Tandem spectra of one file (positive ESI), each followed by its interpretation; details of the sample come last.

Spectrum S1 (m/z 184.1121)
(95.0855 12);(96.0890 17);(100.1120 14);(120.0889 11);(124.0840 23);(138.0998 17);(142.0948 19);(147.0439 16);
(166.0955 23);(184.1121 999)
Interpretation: No formula scored well. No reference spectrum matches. Retention 4.3 min.

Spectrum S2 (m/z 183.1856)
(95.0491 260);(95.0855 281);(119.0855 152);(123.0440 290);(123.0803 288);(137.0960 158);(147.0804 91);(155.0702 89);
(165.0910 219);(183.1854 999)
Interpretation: Best ion formula, uncertain: C11H23N2+. A better scan would help confirm this. Retention 4.4 min.

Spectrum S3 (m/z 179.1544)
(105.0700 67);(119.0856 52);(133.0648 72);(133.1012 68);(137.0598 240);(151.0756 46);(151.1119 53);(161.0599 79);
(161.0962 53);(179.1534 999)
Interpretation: Best ion formula, uncertain: C11H19N2+. This spectrum alone may not be enough to confirm it. Retention 4.6 min.

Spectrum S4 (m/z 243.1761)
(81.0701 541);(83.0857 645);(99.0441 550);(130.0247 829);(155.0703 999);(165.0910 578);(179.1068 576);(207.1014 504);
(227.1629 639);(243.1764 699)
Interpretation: Small ions: 83.0857 C6H11+, 81.0701 C6H9+. No formula scored well. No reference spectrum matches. Retention 4.8 min.

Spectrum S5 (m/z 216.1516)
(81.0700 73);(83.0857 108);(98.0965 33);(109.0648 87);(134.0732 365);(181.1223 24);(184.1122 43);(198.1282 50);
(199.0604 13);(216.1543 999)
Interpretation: Small ions: 98.0965 C6H12N+, 83.0857 C6H11+, 81.0700 C6H9+. Ranked ion formulas (unconfirmed): C12H23ClN+ (51% of fragment height). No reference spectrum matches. Retention 4.9 min.

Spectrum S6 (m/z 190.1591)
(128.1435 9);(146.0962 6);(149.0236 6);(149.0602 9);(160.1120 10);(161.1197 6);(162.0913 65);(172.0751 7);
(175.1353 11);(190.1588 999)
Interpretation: Ion C13H20N+, likely [M+H]+ of C13H19N; structure open. Retention 5.2 min.

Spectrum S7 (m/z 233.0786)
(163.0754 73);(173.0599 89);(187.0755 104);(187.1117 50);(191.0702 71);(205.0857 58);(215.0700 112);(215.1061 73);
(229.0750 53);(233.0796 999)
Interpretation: Best ion formula, uncertain: C11H14NaO4+. A better scan would help confirm this. (p = 0.75). Retention 5.7 min.
Assigned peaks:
163.0754 = C10H11O2+ loss of CH3NaO2
173.0599 = C11H9O2+ loss of H5NaO2
191.0702 = C11H11O3+ loss of H3NaO
233.0796 = C11H14NaO4+ (precursor)

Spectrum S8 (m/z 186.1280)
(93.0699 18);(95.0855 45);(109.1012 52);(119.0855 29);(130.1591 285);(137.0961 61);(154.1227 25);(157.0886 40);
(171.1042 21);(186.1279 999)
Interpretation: Small ions: 119.0855 C9H11+, 93.0699 C7H9+. No formula scored well. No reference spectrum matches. Retention 5.8 min.

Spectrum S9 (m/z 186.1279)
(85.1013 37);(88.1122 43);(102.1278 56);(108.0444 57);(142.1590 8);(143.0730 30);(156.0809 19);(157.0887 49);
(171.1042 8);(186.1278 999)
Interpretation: Ion C13H16N+, likely [M+H]+ of C13H15N; structure open. Retention 6.2 min.

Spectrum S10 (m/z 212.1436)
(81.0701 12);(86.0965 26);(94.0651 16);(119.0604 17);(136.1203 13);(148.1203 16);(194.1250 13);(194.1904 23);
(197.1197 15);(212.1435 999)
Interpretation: Ion C15H18N+, likely [M+H]+ of C15H17N; structure open. Retention 6.3 min.

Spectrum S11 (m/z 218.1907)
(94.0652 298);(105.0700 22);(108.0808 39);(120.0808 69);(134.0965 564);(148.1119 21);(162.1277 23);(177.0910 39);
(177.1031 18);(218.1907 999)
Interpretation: Ion C15H24N+, likely [M+H]+ of C15H23N; structure open. (p = 0.86). Retention 6.5 min.
Assigned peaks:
94.0652 = C6H8N+
108.0808 = C7H10N+
120.0808 = C8H10N+ loss of C7H14
134.0965 = C9H12N+ loss of C6H12
162.1277 = C11H16N+ loss of C4H8
218.1907 = C15H24N+ (precursor)

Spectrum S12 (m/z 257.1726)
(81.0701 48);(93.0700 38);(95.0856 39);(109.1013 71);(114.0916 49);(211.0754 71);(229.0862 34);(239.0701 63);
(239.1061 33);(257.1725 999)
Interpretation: Best ion formula, uncertain: C12H26NaO4+. This ion alone may not settle the call. (p = 0.72). Retention 6.6 min.
Assigned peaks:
81.0701 = C6H9+
93.0700 = C7H9+
95.0856 = C7H11+
109.1013 = C8H13+
257.1725 = C12H26NaO4+ (precursor)

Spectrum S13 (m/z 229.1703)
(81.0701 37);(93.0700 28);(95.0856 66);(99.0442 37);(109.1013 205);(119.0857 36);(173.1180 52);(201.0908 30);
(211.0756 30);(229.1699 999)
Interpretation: Best ion formula, uncertain: C15H21N2+. (p = 0.57). Retention 6.6 min.
Assigned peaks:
81.0701 = C6H9+
93.0700 = C7H9+
95.0856 = C7H11+
109.1013 = C8H13+
119.0857 = C9H11+
229.1699 = C15H21N2+ (precursor)

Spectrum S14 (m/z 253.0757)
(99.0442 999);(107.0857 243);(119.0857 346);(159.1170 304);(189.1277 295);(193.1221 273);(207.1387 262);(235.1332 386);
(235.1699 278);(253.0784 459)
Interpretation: Best ion formula, uncertain: C14H15NaOP+. This ion alone may not settle the call. Retention 6.7 min.

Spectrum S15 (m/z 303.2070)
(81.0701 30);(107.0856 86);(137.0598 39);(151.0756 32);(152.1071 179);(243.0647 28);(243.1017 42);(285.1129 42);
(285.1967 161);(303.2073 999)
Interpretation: Best ion formula, uncertain: C18H27N2O2+. (p = 0.79). Retention 6.8 min.
Assigned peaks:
81.0701 = C6H9+
107.0856 = C8H11+
137.0598 = C8H9O2+
151.0756 = C9H11O2+
152.1071 = C9H14NO+
285.1967 = C18H25N2O+ loss of H2O
303.2073 = C18H27N2O2+ (precursor)

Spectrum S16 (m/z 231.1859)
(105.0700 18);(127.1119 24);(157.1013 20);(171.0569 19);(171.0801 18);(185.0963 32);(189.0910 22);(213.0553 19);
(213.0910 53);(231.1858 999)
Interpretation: Small ions: 157.1013 C12H13+, 105.0700 C8H9+. No formula scored well. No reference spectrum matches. Retention 6.9 min.

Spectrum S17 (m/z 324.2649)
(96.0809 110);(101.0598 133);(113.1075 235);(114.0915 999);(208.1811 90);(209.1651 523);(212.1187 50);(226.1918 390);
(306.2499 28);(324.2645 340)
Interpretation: Ion C18H34N3O2+, likely [M+H]+ of C18H33N3O2; structure open. (p = 0.73). Retention 7.0 min.
Ranked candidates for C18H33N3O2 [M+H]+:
10% CCCCCC(=O)NCCCCCC(=O)NCCCCCC#N (in silico)
90% not listed
Assigned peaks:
96.0809 = C6H10N+
101.0598 = C5H9O2+
113.1075 = C6H13N2+
114.0915 = C6H12NO+
208.1811 = C12H22N3+
209.1651 = C12H21N2O+
226.1918 = C12H24N3O+ loss of C6H10O
324.2645 = C18H34N3O2+ (precursor)

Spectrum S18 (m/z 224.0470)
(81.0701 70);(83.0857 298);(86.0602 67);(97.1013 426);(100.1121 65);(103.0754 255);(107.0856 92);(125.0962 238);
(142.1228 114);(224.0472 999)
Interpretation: Small ions: 107.0856 C8H11+, 86.0602 C4H8NO+, 81.0701 C6H9+. No formula scored well. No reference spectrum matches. Retention 7.0 min.

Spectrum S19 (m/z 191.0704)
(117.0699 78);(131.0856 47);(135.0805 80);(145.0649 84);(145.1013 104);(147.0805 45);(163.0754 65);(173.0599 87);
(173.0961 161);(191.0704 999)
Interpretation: Ion formula C11H11O3+; adduct and structure open. (p = 0.99). Retention 7.1 min.
Assigned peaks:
117.0699 = C9H9+ loss of C2H2O3
135.0805 = C9H11O+ loss of C2O2
145.0649 = C10H9O+ loss of CH2O2
147.0805 = C10H11O+ loss of CO2
163.0754 = C10H11O2+ loss of CO
173.0599 = C11H9O2+ loss of H2O
191.0704 = C11H11O3+ (precursor)

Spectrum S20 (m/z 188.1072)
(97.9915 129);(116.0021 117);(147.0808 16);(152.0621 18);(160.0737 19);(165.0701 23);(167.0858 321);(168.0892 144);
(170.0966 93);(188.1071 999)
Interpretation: Best ion formula, uncertain: C12H14NO+. Retention 7.7 min.

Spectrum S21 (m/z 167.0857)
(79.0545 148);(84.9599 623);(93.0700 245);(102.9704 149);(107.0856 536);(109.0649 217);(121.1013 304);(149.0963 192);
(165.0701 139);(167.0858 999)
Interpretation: Ion formula C13H11+; adduct and structure open. May be an in-source fragment. Retention 7.7 min.

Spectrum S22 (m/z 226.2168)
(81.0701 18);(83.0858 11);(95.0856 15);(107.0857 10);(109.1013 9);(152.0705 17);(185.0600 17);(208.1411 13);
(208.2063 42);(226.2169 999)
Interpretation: Ion C14H28NO+, likely [M+H]+ of C14H27NO; structure open. (p = 0.73). Retention 7.7 min.
Assigned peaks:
81.0701 = C6H9+
83.0858 = C6H11+
95.0856 = C7H11+
107.0857 = C8H11+
109.1013 = C8H13+
208.2063 = C14H26N+ loss of H2O
226.2169 = C14H28NO+ (precursor)

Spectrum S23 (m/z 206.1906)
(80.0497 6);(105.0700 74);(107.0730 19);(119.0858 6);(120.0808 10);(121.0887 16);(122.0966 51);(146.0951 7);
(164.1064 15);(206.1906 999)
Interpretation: Ion C14H24N+, likely [M+H]+ of C14H23N; structure open. (p = 0.87). Retention 7.8 min.
Ranked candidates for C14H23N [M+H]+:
16% 3-methyl-N-(2-phenylethyl)pentan-3-amine, CCC(C)(CC)NCCc1ccccc1
84% not listed
Assigned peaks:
80.0497 = C5H6N+
105.0700 = C8H9+
119.0858 = C9H11+ loss of C5H13N
120.0808 = C8H10N+ loss of C6H14
122.0966 = C8H12N+ loss of C6H12
206.1906 = C14H24N+ (precursor)

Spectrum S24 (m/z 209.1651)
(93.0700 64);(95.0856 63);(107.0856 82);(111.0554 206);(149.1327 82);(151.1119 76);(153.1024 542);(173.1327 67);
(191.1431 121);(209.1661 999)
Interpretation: Best ion formula, uncertain: C12H21N2O+. (p = 0.63). Retention 7.8 min.
Assigned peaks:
93.0700 = C7H9+
95.0856 = C7H11+
107.0856 = C8H11+
111.0554 = C5H7N2O+ loss of C7H14
149.1327 = C11H17+ loss of CH4N2O
151.1119 = C10H15O+ loss of C2H6N2
153.1024 = C8H13N2O+ loss of C4H8
209.1661 = C12H21N2O+ (precursor)

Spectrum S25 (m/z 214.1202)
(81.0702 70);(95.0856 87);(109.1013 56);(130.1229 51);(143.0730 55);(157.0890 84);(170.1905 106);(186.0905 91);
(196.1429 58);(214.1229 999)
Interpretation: Best ion formula, uncertain: C12H17NNaO+. This ion alone may not settle the call. Retention 7.8 min.

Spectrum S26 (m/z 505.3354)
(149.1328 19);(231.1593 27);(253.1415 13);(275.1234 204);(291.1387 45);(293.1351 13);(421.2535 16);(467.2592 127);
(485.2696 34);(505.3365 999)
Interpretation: Ion formula C24H50NaO9+; adduct and structure open. This ion alone may not settle the call. Retention 7.9 min.

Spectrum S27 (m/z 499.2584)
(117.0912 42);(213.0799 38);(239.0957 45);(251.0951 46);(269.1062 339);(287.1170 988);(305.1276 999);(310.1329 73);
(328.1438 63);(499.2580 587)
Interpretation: Ranked ion formulas (unconfirmed): C23H39N4O6S+ (88% of fragment height). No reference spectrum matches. Retention 7.9 min.

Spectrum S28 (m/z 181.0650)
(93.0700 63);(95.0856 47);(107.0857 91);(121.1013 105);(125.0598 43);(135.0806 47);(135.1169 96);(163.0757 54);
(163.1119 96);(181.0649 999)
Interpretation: Best ion formula, uncertain: C13H9O+. This spectrum alone may not be enough to confirm it. Retention 8.0 min.

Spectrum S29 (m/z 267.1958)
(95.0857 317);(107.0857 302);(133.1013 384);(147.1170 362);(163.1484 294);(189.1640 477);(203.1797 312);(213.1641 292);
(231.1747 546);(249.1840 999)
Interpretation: Neutral losses: 2 H2O to 231.1747, 3 H2O to 213.1641, CH2O2 + H2O to 203.1797. Small ions: 163.1484 C12H19+, 147.1170 C11H15+, 133.1013 C10H13+, 107.0857 C8H11+, 95.0857 C7H11+. No formula scored well. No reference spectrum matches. Retention 8.2 min.

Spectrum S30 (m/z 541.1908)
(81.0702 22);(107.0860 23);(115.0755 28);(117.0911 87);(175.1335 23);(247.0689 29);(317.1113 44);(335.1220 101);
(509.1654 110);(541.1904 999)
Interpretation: Neutral losses: CH4O to 509.1654. Small ions: 117.0911 C6H13O2+, 115.0755 C6H11O2+, 107.0860 C8H11+, 81.0702 C6H9+. No formula scored well. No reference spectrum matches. Retention 8.2 min.

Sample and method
Source given for the study: environmental samples
Mass spectrometer: Q Exactive
Study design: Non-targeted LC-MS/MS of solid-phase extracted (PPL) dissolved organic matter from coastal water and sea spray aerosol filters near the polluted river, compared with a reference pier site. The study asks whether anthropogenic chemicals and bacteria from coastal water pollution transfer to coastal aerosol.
Material: aerosol filter extract
Data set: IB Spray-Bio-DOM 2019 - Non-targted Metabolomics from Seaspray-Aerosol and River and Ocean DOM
